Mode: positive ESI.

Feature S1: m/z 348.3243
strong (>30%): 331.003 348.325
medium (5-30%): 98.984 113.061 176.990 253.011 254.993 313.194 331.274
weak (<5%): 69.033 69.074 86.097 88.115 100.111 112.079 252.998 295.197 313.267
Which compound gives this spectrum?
Small ions: 100.111 C6H14N+, 86.097 C5H12N+. RT = 219 s

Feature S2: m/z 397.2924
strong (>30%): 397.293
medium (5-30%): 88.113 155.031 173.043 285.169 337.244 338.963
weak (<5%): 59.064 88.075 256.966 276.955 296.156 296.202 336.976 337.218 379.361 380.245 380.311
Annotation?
Small ions: 88.113 C5H14N+, 88.075 C4H10NO+. RT = 210 s

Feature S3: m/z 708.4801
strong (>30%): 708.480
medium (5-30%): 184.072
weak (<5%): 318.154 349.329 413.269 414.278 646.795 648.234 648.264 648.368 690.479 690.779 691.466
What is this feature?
Probably PS 30:0, C36H70NO10P, as [M+H]+. Confidence 0.73. RT = 211 s.
Peak formulas, by exact mass: 184.072 = C5H15NO4P+; 413.269 = C19H42O7P+; 414.278 = C22H41NO4P+; 708.480 = C36H71NO10P+ precursor

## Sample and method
Sample origin: Mus musculus
Sample: genotype: db/db; material: plasma; health: diabetic; enos background: +/+
Dataset: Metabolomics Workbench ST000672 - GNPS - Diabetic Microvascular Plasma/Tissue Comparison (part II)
